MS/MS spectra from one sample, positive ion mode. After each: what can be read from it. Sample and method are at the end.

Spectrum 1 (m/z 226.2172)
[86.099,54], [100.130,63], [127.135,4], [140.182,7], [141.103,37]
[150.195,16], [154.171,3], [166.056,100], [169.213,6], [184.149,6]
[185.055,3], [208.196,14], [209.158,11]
Tentative composition C14H28NO+. This scan alone may not settle the call. It comes off at 1995 s.

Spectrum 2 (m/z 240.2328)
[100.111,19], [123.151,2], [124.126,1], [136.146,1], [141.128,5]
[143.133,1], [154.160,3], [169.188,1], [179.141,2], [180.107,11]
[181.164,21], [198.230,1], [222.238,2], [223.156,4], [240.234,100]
Small ions: 154.160 C10H20N+, 141.128 C9H17O+. It comes off at 1999 s.

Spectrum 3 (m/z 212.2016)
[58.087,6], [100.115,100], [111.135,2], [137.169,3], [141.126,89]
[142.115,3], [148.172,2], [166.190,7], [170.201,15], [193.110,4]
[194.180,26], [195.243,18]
Tentative composition C13H26NO+. It comes off at 2014 s.

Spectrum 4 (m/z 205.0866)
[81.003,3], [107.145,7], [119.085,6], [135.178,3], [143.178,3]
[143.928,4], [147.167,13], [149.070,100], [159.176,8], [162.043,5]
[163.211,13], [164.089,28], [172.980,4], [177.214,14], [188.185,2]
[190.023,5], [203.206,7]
Tentative composition C12H13O3+. This scan alone may not settle the call. Some main peaks are unassigned, so the spectrum may be mixed. It comes off at 2015 s.

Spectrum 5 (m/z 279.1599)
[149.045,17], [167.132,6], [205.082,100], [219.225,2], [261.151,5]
Ion C16H23O4+, likely [M+H]+ of C16H22O4; structure open. Some main peaks are unassigned, so the spectrum may be mixed. It comes off at 2032 s.

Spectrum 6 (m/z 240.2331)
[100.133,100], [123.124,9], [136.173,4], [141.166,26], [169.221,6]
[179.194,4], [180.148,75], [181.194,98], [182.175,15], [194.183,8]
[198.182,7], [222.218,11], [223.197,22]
Tentative composition C15H30NO+. This scan alone may not settle the call. It comes off at 2033 s.

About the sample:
Organism or sample type: Homo sapiens
MS platform: LTQ Velos ETD
Material: cerebrospinal fluid
Clinical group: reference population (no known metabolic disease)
Method: lipidomics LC-MS/MS positive mode
Project: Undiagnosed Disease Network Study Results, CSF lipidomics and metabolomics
